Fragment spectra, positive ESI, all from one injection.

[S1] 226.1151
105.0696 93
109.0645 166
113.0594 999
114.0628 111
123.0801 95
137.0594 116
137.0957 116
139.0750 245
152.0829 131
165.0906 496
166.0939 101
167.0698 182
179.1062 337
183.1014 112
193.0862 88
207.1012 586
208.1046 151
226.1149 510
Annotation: C12H17O4+; most likely C12H16O4 as [M+H]+. No structure assigned. The selected precursor is its M+1 isotope peak. Eluted at 217 s.

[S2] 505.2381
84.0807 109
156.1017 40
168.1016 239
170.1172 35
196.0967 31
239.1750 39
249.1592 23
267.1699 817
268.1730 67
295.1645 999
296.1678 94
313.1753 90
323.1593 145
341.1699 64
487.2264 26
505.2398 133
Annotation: Ranked ion formulas (unconfirmed): C22H37N2O11+ 0.87; C23H41N2O6S2+ 0.10. If right, neutral C22H36N2O11, [M+H]+. If C22H37N2O11+: assigned ions: 341.1699 C16H25N2O6+, 323.1593 C16H23N2O5+, 313.1753 C15H25N2O5+, 295.1645 C15H23N2O4+, 267.1699 C14H23N2O3+, 168.1016 C9H14NO2+, 84.0807 C5H10N+. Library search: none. Eluted at 219 s.

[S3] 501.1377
115.0388 40
119.0489 33
137.0595 33
147.0437 56 C9H7O2+
175.0386 118 C10H7O3+
193.0493 122 C10H9O4+
203.0699 27
205.0492 182 C11H9O4+
308.0670 80
309.0740 38
323.0907 127 C19H15O5+
325.1064 208 C19H17O5+
326.0776 527 C18H14O6+•
326.1056 27
327.0811 60
351.0855 999 C20H15O6+
352.0888 131
369.0960 102 C20H17O7+
Annotation: C25H25O11+; most likely C25H24O11 as [M+H]+. No structure assigned. Eluted at 221 s.

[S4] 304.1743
69.0335 33
86.0963 25
113.0595 999 C6H9O2+
114.0629 39
136.0390 35
160.1116 36
165.0655 47
176.0702 28
176.1178 29
191.0697 33
213.0543 42
219.0648 145
232.0684 60
243.0984 34
261.0754 66
263.0549 37
269.0442 27
274.9980 93
Annotation: [M+NH4]+ of C14H22O6; best candidate, uncertain: C=C(C)C(=O)OCCOCCOCCOC(=O)C(=C)C. Class: Carboxylic acids and derivatives. Eluted at 221 s.
Ranked candidates for C14H22O6 [M+NH4]+: C=C(C)C(=O)OCCOCCOCCOC(=O)C(=C)C, p=63% | CC=CC(=O)OCCOCCOCCOC(=O)C=CC, p=3% | other, p=34%

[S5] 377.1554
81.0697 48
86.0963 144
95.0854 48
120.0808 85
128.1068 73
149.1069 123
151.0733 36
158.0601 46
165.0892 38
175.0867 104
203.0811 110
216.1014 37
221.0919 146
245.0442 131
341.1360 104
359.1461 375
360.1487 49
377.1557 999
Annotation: Precursor loses H2O to 359.1461. Small ions: 149.1069 C9H13N2+, 128.1068 C7H14NO+, 120.0808 C8H10N+, 95.0854 C7H11+, 86.0963 C5H12N+, 81.0697 C6H9+. Possible markers: 120.0808 (phenylalanine immonium), 86.0963 (leucine or isoleucine immonium). Ranked ion formulas (unconfirmed): C16H29N2O4S2+ 0.19; C16H21N6O5+ 0.16. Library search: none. Eluted at 221 s.

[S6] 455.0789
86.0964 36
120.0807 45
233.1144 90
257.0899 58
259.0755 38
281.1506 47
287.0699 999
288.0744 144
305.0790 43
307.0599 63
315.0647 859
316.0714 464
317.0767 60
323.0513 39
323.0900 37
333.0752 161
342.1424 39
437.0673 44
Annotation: Formula: undetermined. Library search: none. Eluted at 222 s.

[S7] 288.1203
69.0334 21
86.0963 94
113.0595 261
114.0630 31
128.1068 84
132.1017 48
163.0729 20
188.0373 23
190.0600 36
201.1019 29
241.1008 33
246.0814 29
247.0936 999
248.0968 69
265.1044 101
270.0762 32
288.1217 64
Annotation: Ranked ion formulas (unconfirmed): C9H23NO7P+ 0.69; C14H19NNaO4+ 0.09. If right, neutral C9H22NO7P, [M+H]+. If C9H23NO7P+: peaks explained: 247.0936 C7H20O7P+, 132.1017 C6H14NO2+, 128.1068 C7H14NO+, 113.0595 C6H9O2+, 86.0963 C5H12N+. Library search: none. Eluted at 222 s.

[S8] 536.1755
85.0282 28
115.0388 65 C5H7O3+
147.0437 30
175.0386 84 C10H7O3+
193.0493 104 C10H9O4+
205.0492 132 C11H9O4+
308.0671 50
309.0745 23
323.0909 72 C19H15O5+
325.1064 203 C19H17O5+
326.0776 383 C18H14O6+•
327.0816 39
351.0855 999
352.0888 112
369.0959 213 C20H17O7+
370.0991 24
501.1382 198 C25H25O11+ (loss of H2O + NH3)
502.1414 27
Annotation: C25H30NO12+; most likely C25H26O12 as [M+NH4]+. No structure assigned. Eluted at 222 s.

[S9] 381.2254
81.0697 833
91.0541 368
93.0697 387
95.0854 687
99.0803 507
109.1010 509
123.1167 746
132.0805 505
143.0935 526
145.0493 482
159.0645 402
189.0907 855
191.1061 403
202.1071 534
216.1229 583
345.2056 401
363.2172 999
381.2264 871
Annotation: Precursor loses 2 H2O to 345.2056. Small ions: 145.0493 C6H9O4+, 132.0805 C9H10N+, 123.1167 C9H15+, 109.1010 C8H13+, 99.0803 C6H11O+, 95.0854 C7H11+, 93.0697 C7H9+, 91.0541 C7H7+, 81.0697 C6H9+. Possible markers: 91.0541 (benzyl or tropylium). Formula: undetermined. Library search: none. Eluted at 223 s.

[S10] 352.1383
83.0490 73 C5H7O+
135.0438 47 C8H7O2+
139.0387 338 C7H7O3+
177.0904 44 C11H13O2+
188.0826 25
191.1063 22
203.1063 999 C13H15O2+
204.1096 85
219.1011 22
221.0916 27
222.0757 39
247.0959 124 C14H15O4+
334.0780 31
Annotation: Ion formula probably C17H22NO7+. Eluted at 224 s.

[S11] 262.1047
67.0542 53 C5H7+
72.0807 79 C4H10N+
81.0697 62 C6H9+
95.0853 56 C7H11+
107.0854 53 C8H11+
109.1011 56 C8H13+
111.0438 70 C6H7O2+
133.0678 48
145.1009 48 C11H13+
163.1113 77 C11H15O+ (loss of CH2NNaO3)
181.1218 121 C11H17O2+ (loss of CNNaO2)
191.1063 172 C12H15O2+ (loss of H2NNaO2)
209.1164 57 C12H17O3+ (loss of NNaO)
227.1085 125
227.1273 305
230.0786 56 C11H13NNaO3+ (loss of CH4O)
245.1196 89
262.1044 999 C12H17NNaO4+ (precursor)
Annotation: C12H17NNaO4+; most likely C12H17NO4 as [M+Na]+. No structure assigned. A better scan would help confirm this. Eluted at 224 s.
Ranked candidates for C12H17NO4 [M+Na]+: Dihydroisoflavipucine, Cc1cc2c(c(=O)[nH]1)OC(C(O)CC(C)C)O2, p=12% | other, p=88%

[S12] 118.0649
53.0388 103 C4H5+ (loss of C4H3N)
55.0544 20
57.0701 38
58.0653 72
58.0734 36
59.0732 50
60.0445 201
65.0387 20
72.0443 32
72.0807 276
91.0541 852 C7H7+ (loss of HCN)
95.0490 244
100.0755 19
100.1120 51
105.0445 53
115.0540 48
118.0649 999 C8H8N+ (precursor)
Annotation: Composition C8H8N+; not identified further. A better scan would help confirm this. Eluted at 225 s.

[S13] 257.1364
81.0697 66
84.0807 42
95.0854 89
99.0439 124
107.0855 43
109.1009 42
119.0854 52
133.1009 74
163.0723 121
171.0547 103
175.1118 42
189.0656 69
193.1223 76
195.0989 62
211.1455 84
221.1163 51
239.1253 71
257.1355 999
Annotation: Precursor loses H2O to 239.1253, 2 H2O to 221.1163. Small ions: 133.1009 C10H13+, 119.0854 C9H11+, 109.1009 C8H13+, 107.0855 C8H11+, 99.0439 C5H7O2+, 95.0854 C7H11+, 84.0807 C5H10N+, 81.0697 C6H9+. Possible markers: 84.0807 (lysine or pipecolate immonium). Formula: undetermined. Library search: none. Eluted at 225 s.

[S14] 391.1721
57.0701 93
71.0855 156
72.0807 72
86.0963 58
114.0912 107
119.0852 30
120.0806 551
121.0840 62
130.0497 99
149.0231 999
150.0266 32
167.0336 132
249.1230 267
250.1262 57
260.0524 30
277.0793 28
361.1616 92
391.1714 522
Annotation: Small ions: 130.0497 C5H8NO3+, 120.0806 C8H10N+, 114.0912 C6H12NO+, 86.0963 C5H12N+, 72.0807 C4H10N+, 71.0855 C5H11+, 57.0701 C4H9+. Possible markers: 120.0806 (phenylalanine immonium). Formula: undetermined. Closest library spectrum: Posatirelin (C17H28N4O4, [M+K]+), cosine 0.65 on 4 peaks; too weak to name it. Eluted at 225 s.

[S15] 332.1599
70.0651 999 C4H8N+
81.0697 41 C6H9+
139.0863 148 C7H11N2O+
163.0723 401
167.0814 60 C8H11N2O2+
172.0966 119 C8H14NO3+
177.0884 52
186.1122 84 C9H16NO3+
195.0988 112
198.1124 56 C10H16NO3+
207.0986 39
225.1094 51
239.1245 135
255.1127 38
287.1385 207 C16H19N2O3+ (loss of CH3NO)
291.1204 81
315.1327 79 C17H19N2O4+ (loss of NH3)
332.1587 388 C17H22N3O4+ (precursor)
Annotation: C17H22N3O4+; most likely C17H21N3O4 as [M+H]+. No structure assigned. Eluted at 226 s.
Ranked candidates for C17H21N3O4 [M+H]+: C=C(NC(=O)C1CCCN1)C(=O)NC(Cc1ccccc1)C(=O)O (in silico), p=11% | other, p=89%

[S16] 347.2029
81.0699 30
86.0963 20
95.0490 23
95.0855 26
109.1011 39
154.0859 84 C8H12NO2+
163.0724 999 C6H7N6+
164.0770 30
177.0881 145 C7H9N6+
207.0985 89
209.1144 91
215.0811 35
239.1247 517
240.1275 32
315.1770 32
329.2104 29
Annotation: [M+H]+ of C13H26N6O5; best candidate, uncertain: COCNc1nc(N(COC)COC)nc(N(COC)COC)n1. Class: Triazines. Eluted at 227 s.
Ranked candidates for C13H26N6O5 [M+H]+: COCNc1nc(N(COC)COC)nc(N(COC)COC)n1, p=67% | other, p=33%

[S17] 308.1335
70.0651 696
72.0807 309
99.0439 163 C5H7O2+
112.0755 204
114.0912 595
120.0806 662
126.0911 94
140.0703 213
142.0861 147
154.0846 116
159.0649 999 C7H11O4+
166.0859 549 C9H12NO2+
176.0679 393
194.0785 102
249.0541 286
262.1550 116
263.0910 468
266.0806 303
Annotation: Composition C12H22NO8+; not identified further. A better scan would help confirm this. Eluted at 227 s.

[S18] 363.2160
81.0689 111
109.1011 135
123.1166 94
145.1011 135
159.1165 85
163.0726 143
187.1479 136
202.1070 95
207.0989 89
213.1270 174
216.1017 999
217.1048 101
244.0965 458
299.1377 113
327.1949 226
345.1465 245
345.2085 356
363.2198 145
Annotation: C21H31O5+; most likely C21H30O5 as [M+H]+. No structure assigned. Some main peaks are unassigned, so the spectrum may be mixed. Eluted at 227 s.

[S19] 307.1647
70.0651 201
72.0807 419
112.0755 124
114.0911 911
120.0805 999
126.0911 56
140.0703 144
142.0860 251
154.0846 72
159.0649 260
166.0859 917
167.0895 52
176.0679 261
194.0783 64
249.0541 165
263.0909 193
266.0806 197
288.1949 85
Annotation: Small ions: 159.0649 C7H11O4+, 142.0860 C7H12NO2+, 140.0703 C7H10NO2+, 126.0911 C7H12NO+, 120.0805 C8H10N+, 114.0911 C6H12NO+, 112.0755 C6H10NO+, 72.0807 C4H10N+, 70.0651 C4H8N+. Possible markers: 120.0805 (phenylalanine immonium), 70.0651 (proline immonium). Ranked ion formulas (unconfirmed): C16H23N2O4+ 0.33. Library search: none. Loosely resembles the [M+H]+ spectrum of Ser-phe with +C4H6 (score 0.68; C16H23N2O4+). Eluted at 227 s.

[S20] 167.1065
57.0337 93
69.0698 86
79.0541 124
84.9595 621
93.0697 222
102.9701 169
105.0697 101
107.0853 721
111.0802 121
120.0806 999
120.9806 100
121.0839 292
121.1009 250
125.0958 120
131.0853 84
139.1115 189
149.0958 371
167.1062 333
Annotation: Precursor loses H2O to 149.0958, CO to 139.1115, CH2O2 to 121.1009, C2H4O2 to 107.0853. Small ions: 149.0958 C10H13O+, 139.1115 C9H15O+, 125.0958 C8H13O+, 121.1009 C9H13+, 120.0806 C8H10N+, 111.0802 C7H11O+, 107.0853 C8H11+, 105.0697 C8H9+, 93.0697 C7H9+, 79.0541 C6H7+, 69.0698 C5H9+, 57.0337 C3H5O+. Possible markers: 120.0806 (phenylalanine immonium). Formula: undetermined. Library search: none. Eluted at 228 s.

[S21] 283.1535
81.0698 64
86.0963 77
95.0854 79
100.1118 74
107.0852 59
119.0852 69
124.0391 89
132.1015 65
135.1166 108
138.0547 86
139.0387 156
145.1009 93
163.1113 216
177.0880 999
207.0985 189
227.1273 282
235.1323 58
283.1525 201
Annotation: Ion formula probably C15H23O5+. Some main peaks are unassigned, so the spectrum may be mixed. Eluted at 228 s.

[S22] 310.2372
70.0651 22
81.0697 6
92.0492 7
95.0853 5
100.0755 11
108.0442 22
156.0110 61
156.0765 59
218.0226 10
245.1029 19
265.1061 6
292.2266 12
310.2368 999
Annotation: Composition C18H32NO3+; not identified further. A better scan would help confirm this. Eluted at 228 s.

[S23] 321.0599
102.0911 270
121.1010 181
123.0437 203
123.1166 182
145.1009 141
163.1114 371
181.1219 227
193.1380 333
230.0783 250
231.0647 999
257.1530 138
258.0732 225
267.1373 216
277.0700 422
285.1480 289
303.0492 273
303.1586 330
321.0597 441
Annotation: Composition C15H13O8+; not identified further. A better scan would help confirm this. Eluted at 229 s.

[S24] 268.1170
85.0646 151 C5H9O+
134.0962 106 C9H12N+
136.0392 65 C7H6NO2+
138.0547 798 C7H8NO2+
139.0389 64 C7H7O3+
139.0750 92 C8H11O2+
147.0801 71 C10H11O+
150.0910 104 C9H12NO+
162.0910 195 C10H12NO+
167.0699 76 C9H11O3+
177.0881 65
181.0856 73 C10H13O3+ (loss of C3H5NO2)
190.0858 115 C11H12NO2+ (loss of C2H6O3)
222.1120 209 C12H16NO3+ (loss of CH2O2)
224.1039 129 C12H16O4+•
225.1111 150 C12H17O4+ (loss of HNCO)
236.0912 183 C12H14NO4+ (loss of CH4O)
268.1174 999 C13H18NO5+ (precursor)
Annotation: Composition C13H18NO5+; not identified further. A better scan would help confirm this. Eluted at 231 s.

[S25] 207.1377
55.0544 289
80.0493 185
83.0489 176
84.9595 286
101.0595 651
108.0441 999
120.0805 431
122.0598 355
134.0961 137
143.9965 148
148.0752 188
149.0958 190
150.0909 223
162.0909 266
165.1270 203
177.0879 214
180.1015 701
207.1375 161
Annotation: Precursor loses C2H2O to 165.1270. Small ions: 165.1270 C11H17O+, 150.0909 C9H12NO+, 149.0958 C10H13O+, 134.0961 C9H12N+, 101.0595 C5H9O2+, 83.0489 C5H7O+, 55.0544 C4H7+. Formula: undetermined. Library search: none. Eluted at 232 s.

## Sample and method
Organism or sample type: Alternaria
MS platform: Q Exactive
Preparation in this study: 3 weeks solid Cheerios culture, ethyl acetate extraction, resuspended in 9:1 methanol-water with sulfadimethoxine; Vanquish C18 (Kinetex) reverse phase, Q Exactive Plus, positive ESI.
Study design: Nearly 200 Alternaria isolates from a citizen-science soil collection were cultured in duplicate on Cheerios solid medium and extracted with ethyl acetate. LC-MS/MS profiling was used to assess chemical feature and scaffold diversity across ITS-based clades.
Time: 3 weeks
Extract: ethyl acetate
Material: fungal culture extract
Method: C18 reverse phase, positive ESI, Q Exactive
Data set: Chemical and Genetic Fungal Diversity
Keywords: LCMS, ALTERNARIA
